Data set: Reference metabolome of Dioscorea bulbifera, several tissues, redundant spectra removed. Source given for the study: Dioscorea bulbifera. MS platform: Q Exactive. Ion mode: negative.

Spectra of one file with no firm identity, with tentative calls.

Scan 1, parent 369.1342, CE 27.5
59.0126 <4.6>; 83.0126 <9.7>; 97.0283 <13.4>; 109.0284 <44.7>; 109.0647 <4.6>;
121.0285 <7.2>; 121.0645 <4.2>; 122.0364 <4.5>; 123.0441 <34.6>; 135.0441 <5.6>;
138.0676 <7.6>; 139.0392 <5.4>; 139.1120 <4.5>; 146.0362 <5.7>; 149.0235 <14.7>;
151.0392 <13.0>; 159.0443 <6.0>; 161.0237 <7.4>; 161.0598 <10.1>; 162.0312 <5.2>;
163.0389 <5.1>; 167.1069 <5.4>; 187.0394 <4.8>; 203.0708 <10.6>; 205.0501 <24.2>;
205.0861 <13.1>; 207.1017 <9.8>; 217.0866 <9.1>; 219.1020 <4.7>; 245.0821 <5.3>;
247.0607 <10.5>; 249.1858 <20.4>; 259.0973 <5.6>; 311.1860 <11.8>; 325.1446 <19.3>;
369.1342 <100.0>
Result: Likely formula C21H22O6 ([M-H]-, ion C21H21O6-). Confidence 0.93.
Fragment ions: 121.0285: C7H5O2-; 122.0364: C7H6O2-•; 123.0441: C7H7O2-; 138.0676: C8H10O2-•; 139.0392: C7H7O3-; 139.1120: C9H15O-; 149.0235: C8H5O3-; 151.0392: C8H7O3-; 159.0443: C10H7O2-; 161.0237: C9H5O3-; 161.0598: C10H9O2-; 162.0312: C9H6O3-•; 167.1069: C10H15O2-; 187.0394: C11H7O3-; 203.0708: C12H11O3-; 205.0501: C11H9O4-; 205.0861: C12H13O3-; 207.1017: C12H15O3-; 217.0866: C13H13O3-; 219.1020: C13H15O3-; 245.0821: C14H13O4-; 247.0607: C13H11O5-; 259.0973: C15H15O4-; 325.1446: C20H21O4- (CO2 lost); 369.1342: C21H21O6- (precursor)

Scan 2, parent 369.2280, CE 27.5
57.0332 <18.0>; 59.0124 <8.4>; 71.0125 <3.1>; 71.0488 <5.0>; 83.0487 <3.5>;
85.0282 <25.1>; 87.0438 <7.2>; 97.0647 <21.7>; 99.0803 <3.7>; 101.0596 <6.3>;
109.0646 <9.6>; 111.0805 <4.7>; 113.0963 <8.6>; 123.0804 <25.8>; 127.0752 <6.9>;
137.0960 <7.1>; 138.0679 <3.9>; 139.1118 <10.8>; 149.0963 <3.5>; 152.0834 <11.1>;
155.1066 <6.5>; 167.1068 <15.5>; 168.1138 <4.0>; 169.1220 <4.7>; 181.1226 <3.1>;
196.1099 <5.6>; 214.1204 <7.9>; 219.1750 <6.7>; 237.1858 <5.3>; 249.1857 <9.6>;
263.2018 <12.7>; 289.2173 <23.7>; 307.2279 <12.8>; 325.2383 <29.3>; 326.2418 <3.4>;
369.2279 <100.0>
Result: Losses from the precursor: CO2 to 325.2383, C5H8O4 to 237.1858. Small ions: 168.1138 C8H14N3O-. No confident formula. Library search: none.

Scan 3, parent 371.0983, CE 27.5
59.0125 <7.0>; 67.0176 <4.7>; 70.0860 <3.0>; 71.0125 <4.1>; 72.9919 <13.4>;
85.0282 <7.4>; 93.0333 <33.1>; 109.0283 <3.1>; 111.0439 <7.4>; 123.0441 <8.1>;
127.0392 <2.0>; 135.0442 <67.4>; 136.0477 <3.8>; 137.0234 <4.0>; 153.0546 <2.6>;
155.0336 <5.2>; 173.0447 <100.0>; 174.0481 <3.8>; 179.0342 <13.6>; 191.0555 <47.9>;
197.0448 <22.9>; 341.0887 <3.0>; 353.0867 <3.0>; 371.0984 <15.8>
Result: Ranked ion formulas (unconfirmed): C17H15N4O6-, score 0.12. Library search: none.

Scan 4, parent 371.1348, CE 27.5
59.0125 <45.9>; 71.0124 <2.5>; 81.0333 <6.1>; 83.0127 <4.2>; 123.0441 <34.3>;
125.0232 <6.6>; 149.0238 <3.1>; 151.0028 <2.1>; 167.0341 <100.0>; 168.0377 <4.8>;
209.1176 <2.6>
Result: Ion formula probably C17H23O9-. The call may need more than this one scan. Confidence 0.56.
Fragment ions: 167.0341: C8H7O4-

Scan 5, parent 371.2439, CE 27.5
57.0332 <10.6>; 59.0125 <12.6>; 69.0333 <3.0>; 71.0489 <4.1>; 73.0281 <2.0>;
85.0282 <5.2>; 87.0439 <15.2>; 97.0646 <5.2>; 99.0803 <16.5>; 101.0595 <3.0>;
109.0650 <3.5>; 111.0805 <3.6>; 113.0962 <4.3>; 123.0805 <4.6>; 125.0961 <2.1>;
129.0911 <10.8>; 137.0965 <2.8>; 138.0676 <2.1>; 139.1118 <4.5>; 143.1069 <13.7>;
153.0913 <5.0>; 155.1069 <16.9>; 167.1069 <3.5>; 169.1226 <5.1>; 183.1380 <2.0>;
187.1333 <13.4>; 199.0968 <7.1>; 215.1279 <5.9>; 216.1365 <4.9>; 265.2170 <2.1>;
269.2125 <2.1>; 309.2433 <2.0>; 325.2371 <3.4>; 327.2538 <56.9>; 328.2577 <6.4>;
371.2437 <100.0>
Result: Losses from the precursor: CO2 to 327.2538. Ranked ion formulas (unconfirmed): C20H35O6-, score 0.52. Assuming C20H35O6-: assigned ions: 327.2538 C19H35O4-, 325.2371 C19H33O4-, 215.1279 C11H19O4-, 199.0968 C10H15O4-, 187.1333 C10H19O3-, 169.1226 C10H17O2-, 167.1069 C10H15O2-, 155.1069 C9H15O2-, 153.0913 C9H13O2-, 143.1069 C8H15O2-, 139.1118 C9H15O-, 137.0965 C9H13O-, 129.0911 C7H13O2-, 123.0805 C8H11O-, 113.0962 C7H13O-, 109.0650 C7H9O-. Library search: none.

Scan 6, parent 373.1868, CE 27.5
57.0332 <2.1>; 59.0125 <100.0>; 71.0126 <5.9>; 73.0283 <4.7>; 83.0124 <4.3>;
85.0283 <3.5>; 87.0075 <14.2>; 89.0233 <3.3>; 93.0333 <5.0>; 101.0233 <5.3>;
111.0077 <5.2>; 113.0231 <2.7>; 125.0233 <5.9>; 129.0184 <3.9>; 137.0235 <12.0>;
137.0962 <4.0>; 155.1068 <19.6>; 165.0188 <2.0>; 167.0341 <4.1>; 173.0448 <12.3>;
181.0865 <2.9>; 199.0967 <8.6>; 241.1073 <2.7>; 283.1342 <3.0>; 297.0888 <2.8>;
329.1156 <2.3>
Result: Ranked ion formulas (unconfirmed): C19H25N4O4-, score 0.10. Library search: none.

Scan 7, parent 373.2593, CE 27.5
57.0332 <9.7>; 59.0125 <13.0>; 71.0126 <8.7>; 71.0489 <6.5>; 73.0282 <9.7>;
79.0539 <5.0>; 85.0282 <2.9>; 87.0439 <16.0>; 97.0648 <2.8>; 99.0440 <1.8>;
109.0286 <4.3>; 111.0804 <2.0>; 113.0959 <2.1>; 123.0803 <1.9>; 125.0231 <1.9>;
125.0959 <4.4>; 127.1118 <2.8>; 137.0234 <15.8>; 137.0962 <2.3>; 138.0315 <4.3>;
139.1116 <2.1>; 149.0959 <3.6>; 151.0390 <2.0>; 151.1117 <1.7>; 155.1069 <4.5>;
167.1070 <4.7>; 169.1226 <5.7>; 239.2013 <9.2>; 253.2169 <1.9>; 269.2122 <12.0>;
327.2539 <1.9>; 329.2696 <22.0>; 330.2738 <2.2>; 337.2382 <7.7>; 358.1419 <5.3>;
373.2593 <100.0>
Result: Ion formula probably C20H37O6-. Confidence 0.68.
Fragment ions: 109.0286: C6H5O2-; 127.1118: C8H15O-; 137.0234: C7H5O3-; 137.0962: C9H13O-; 138.0315: C7H6O3-•; 151.0390: C8H7O3-; 151.1117: C10H15O-; 155.1069: C9H15O2-; 167.1070: C10H15O2-; 169.1226: C10H17O2-; 239.2013: C15H27O2-; 253.2169: C16H29O2-; 269.2122: C16H29O3-; 327.2539: C19H35O4- (CH2O2 lost); 329.2696: C19H37O4- (CO2 lost); 337.2382: C20H33O4- (2 H2O lost); 373.2593: C20H37O6- (precursor)

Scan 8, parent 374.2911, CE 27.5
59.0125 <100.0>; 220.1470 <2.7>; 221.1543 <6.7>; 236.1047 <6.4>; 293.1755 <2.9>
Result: Ion formula probably C20H40NO5-.

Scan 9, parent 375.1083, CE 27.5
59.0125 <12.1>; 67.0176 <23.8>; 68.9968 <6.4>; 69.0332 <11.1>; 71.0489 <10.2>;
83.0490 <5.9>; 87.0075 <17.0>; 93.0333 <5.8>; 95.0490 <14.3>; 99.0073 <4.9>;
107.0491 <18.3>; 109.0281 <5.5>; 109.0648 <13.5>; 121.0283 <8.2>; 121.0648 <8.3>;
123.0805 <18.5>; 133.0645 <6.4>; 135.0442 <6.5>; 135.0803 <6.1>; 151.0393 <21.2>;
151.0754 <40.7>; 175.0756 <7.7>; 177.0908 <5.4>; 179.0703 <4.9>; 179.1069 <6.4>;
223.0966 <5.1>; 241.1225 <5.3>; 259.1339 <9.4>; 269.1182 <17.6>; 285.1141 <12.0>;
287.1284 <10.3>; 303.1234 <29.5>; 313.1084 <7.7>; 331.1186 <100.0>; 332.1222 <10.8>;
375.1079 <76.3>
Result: Likely formula C19H20O8 ([M-H]-, ion C19H19O8-). Confidence 0.78.
Fragment ions: 123.0805: C8H11O-; 135.0442: C8H7O2-; 151.0393: C8H7O3-; 151.0754: C9H11O2-; 175.0756: C11H11O2-; 179.0703: C10H11O3-; 179.1069: C11H15O2-; 223.0966: C12H15O4-; 241.1225: C16H17O2-; 259.1339: C16H19O3-; 269.1182: C17H17O3-; 285.1141: C17H17O4- (C2H2O4 lost); 287.1284: C17H19O4- (C2O4 lost); 303.1234: C17H19O5- (C2O3 lost); 313.1084: C18H17O5- (CH2O3 lost); 331.1186: C18H19O6- (CO2 lost); 375.1079: C19H19O8- (precursor)

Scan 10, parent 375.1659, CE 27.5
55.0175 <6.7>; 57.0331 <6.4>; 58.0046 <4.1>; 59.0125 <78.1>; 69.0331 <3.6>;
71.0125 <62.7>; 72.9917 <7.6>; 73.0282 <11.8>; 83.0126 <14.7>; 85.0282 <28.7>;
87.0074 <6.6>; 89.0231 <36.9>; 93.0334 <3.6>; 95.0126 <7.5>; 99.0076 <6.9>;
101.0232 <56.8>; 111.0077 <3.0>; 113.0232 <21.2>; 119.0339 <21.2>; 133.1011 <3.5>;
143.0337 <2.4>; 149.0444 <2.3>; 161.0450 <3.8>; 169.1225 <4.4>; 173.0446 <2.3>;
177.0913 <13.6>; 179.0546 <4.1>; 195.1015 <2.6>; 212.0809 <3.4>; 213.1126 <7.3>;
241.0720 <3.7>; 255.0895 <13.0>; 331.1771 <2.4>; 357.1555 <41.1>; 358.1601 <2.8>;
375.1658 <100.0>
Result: Losses from the precursor: H2O to 357.1555. Ranked ion formulas (unconfirmed): C18H23N4O5-, score 0.17. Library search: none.

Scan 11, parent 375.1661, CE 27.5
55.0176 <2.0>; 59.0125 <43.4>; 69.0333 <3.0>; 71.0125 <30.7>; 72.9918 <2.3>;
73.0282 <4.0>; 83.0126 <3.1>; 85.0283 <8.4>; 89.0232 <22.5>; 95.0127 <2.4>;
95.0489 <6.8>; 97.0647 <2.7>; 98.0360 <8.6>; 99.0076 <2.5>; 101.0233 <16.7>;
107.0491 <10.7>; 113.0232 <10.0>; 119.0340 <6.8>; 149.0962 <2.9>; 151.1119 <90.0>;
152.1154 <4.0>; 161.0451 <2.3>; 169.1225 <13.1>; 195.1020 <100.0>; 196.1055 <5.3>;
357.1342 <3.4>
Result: Losses from the precursor: C6H12O6 to 195.1020. Small ions: 98.0360 C3H4N3O-. Ranked ion formulas (unconfirmed): C18H23N4O5-, score 0.09. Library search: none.

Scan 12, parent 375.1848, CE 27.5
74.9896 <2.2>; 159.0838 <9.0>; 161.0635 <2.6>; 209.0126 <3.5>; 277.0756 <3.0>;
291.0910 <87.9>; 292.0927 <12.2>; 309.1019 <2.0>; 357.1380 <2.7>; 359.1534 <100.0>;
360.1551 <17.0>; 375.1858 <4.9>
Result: Ranked ion formulas (unconfirmed): C19H27N4O2S-, score 0.11. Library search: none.

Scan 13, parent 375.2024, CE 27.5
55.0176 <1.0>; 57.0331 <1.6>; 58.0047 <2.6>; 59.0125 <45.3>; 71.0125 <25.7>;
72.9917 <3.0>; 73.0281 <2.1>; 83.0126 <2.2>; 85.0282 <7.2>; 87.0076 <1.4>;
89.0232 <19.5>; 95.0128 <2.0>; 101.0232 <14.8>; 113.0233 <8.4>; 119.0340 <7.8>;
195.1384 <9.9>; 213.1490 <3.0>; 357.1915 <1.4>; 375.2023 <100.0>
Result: Ranked ion formulas (unconfirmed): C19H27N4O4-, score 0.54. If right, neutral C19H28N4O4, [M-H]-. Assuming C19H27N4O4-: fragments: 213.1490 C12H21O3-, 195.1384 C12H19O2-, 119.0340 C4H7O4-. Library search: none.

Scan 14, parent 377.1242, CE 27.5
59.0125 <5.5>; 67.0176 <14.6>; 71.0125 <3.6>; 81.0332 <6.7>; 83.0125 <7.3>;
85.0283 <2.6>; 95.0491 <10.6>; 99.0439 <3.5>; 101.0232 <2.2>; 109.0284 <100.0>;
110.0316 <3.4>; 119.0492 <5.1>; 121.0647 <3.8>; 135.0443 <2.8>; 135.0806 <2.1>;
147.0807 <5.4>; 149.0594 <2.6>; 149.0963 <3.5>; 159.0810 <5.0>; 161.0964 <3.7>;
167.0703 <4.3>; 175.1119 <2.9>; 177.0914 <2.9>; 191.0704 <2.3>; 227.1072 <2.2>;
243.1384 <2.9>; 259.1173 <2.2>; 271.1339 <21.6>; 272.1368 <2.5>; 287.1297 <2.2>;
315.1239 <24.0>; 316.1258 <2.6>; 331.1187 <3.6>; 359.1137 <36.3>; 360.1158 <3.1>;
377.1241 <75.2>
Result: Likely formula C19H22O8 ([M-H]-, ion C19H21O8-).

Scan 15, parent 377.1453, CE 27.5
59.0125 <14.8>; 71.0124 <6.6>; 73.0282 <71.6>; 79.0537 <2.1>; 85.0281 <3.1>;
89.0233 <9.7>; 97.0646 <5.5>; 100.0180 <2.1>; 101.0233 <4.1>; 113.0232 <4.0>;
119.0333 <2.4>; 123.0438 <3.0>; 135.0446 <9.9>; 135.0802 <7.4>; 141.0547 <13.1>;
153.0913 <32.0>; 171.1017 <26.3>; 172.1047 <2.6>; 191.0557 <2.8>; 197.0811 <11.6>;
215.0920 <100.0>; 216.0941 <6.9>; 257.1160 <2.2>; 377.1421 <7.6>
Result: Losses from the precursor: C6H10O5 to 215.0920. Ranked ion formulas (unconfirmed): C17H21N4O6-, score 0.09. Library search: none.

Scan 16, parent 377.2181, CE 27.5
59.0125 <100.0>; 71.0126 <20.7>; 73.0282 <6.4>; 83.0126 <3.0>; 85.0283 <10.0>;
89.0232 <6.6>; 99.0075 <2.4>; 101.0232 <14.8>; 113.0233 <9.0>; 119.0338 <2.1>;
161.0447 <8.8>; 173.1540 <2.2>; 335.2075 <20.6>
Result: Losses from the precursor: C2H2O to 335.2075. Ranked ion formulas (unconfirmed): C19H29N4O4-, score 0.11. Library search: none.
